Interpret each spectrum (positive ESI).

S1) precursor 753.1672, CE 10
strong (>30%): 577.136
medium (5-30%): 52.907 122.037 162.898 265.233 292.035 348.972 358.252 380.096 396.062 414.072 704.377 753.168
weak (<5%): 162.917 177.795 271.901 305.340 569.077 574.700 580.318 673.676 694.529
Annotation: Losses from the precursor: C6H8O6 to 577.136. Best ion formula, uncertain: C36H33O18+.

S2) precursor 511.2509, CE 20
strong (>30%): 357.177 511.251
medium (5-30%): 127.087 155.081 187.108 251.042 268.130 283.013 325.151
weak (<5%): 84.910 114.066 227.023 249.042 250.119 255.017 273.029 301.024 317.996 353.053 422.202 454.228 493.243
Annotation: Low-mass fragments fit 155.081 C7H11N2O2+, 127.087 C6H11N2O+, 114.066 C4H8N3O+.

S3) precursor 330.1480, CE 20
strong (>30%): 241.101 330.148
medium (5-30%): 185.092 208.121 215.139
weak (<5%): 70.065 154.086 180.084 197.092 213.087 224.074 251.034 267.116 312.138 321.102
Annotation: Formula candidates: C14H24N3O4S+ (82% of fragment height). Top candidate: [M+H]+ of C14H23N3O4S.

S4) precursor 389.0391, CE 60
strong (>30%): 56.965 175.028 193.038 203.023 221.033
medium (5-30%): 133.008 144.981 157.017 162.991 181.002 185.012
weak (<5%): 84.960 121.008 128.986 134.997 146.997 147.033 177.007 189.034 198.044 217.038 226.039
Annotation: Likely metal adduct ion.

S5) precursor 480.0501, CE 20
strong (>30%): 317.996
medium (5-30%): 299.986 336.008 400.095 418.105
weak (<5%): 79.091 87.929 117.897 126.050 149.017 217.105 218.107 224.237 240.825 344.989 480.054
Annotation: Losses from the precursor: C6H10O5 to 317.996, C6H12O6 to 299.986.

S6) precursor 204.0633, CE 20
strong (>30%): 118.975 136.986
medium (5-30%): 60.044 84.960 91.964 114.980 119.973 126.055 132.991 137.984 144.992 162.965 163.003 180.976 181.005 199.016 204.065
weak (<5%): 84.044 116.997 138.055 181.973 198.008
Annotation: Low-mass fragments fit 126.055 C6H8NO2+, 60.044 C2H6NO+.

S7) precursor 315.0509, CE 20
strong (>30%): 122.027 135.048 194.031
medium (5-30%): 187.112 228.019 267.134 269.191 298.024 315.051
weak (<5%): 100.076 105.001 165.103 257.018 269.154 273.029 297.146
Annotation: Losses from the precursor: NH3 to 298.024. Ion C9H19N2O4S3+, likely [M+H]+ of C9H18N2O4S3; structure open. Likely class: Carboxylic acids and derivatives.

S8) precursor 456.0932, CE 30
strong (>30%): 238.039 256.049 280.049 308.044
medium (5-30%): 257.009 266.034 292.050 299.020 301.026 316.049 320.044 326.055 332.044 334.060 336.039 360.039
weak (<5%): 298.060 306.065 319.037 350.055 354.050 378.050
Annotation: Best ion formula, uncertain: C20H18ClF3N3O4+.

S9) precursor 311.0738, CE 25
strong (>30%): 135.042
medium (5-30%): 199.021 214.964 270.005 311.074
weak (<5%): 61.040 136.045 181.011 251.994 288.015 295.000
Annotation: Losses from the precursor: C6H8O6 to 135.042. Formula candidates: C12H16NaO8+ (46% of fragment height).

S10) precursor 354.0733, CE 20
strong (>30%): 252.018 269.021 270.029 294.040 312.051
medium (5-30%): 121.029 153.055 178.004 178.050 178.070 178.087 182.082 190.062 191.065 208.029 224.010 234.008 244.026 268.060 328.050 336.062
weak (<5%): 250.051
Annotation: Low-mass fragments fit 153.055 C8H9O3+.

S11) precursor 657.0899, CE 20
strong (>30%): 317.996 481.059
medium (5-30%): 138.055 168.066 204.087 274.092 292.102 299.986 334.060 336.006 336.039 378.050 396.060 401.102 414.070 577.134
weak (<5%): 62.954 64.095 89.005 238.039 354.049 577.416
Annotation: Losses from the precursor: SO3 to 577.134, C6H8O6 to 481.059. Low-mass fragments fit 168.066 C8H10NO3+, 138.055 C7H8NO2+.

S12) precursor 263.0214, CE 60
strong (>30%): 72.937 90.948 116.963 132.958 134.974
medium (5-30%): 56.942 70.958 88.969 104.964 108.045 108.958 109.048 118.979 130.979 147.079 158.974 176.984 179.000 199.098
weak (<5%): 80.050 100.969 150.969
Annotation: Likely inorganic or metal-containing ion.

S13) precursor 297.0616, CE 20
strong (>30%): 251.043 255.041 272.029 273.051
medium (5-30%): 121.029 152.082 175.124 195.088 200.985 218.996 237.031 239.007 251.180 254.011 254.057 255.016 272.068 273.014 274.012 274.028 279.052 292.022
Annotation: Losses from the precursor: H2O to 279.052, HNCO to 254.057.

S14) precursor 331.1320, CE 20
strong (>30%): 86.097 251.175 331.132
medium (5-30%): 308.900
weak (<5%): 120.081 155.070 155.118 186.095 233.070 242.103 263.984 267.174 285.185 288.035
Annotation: Losses from the precursor: SO3 to 251.175. Low-mass fragments fit 86.097 C5H12N+. Commonly read as 86.097 (leucine or isoleucine immonium), though other structures fit. Formula candidates: C14H23N2O5S+ (68% of fragment height).

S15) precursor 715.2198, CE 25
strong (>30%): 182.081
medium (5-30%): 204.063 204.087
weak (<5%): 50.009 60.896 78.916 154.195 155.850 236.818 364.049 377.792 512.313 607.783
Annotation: Best ion formula, uncertain: C30H39N2O18+. This ion alone may not settle the call.

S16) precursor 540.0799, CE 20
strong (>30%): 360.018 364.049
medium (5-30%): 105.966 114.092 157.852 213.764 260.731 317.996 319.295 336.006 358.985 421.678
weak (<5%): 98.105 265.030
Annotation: Losses from the precursor: C6H8O6 to 364.049. Low-mass fragments fit 114.092 C6H12NO+.

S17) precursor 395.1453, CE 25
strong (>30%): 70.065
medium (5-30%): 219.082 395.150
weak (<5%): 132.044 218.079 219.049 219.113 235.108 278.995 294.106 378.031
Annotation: Low-mass fragments fit 70.065 C4H8N+. Commonly read as 70.065 (proline immonium), though other structures fit. Formula candidates: C18H23N2O8+ (63% of fragment height).

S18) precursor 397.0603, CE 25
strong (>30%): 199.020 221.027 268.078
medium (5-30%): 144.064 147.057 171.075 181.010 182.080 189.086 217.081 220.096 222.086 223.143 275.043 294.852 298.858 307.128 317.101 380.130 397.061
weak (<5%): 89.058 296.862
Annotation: Losses from the precursor: C6H8O6 to 221.027. Best ion formula, uncertain: C12H22NaO9S2+.

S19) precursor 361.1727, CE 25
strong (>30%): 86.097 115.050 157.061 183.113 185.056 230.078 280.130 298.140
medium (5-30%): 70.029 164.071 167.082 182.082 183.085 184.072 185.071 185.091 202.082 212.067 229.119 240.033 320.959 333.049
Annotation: Ion C14H25N4O7+, likely [M+H]+ of C14H24N4O7; structure open.

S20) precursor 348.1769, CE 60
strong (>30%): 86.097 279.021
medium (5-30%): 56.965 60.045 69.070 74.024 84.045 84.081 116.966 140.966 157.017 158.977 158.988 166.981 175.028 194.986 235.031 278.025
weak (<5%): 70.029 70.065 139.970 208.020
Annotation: Ion C14H26N3O7+, likely [M+H]+ of C14H25N3O7; structure open. A better scan would help confirm this.
Chance of each structure for C14H25N3O7 [M+H]+: Leu-Ser-Glu, CC(C)CC(N)C(=O)NC(CO)C(=O)NC(CCC(=O)O)C(=O)O, p=12%; Ser-Ile-Glu, CCC(C)C(NC(=O)C(N)CO)C(=O)NC(CCC(=O)O)C(=O)O, p=11%; Leu-Asp-Thr, CC(C)CC(N)C(=O)NC(CC(=O)O)C(=O)NC(C(=O)O)C(C)O, p=9%; Ile-Asp-Thr, CCC(C)C(N)C(=O)NC(CC(=O)O)C(=O)NC(C(=O)O)C(C)O, p=9%; Ser-Leu-Glu, CC(C)CC(NC(=O)C(N)CO)C(=O)NC(CCC(=O)O)C(=O)O, p=6%; none of these, p=53%

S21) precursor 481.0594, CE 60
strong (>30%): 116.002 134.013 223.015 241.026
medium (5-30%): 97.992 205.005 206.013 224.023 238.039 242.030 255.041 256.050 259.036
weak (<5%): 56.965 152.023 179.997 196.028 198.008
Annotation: Likely calcium adduct ion: CaC18H21N2O9S+.

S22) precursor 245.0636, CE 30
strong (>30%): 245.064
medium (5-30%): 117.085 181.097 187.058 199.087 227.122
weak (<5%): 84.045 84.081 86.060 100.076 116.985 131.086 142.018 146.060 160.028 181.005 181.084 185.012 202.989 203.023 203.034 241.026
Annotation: Low-mass fragments fit 131.086 C10H11+, 86.060 C4H8NO+, 84.045 C4H6NO+. Commonly read as 84.045 (glutamate or glutamine fragment), though other structures fit.

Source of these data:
Organism listed for the study: Homo sapiens
Project: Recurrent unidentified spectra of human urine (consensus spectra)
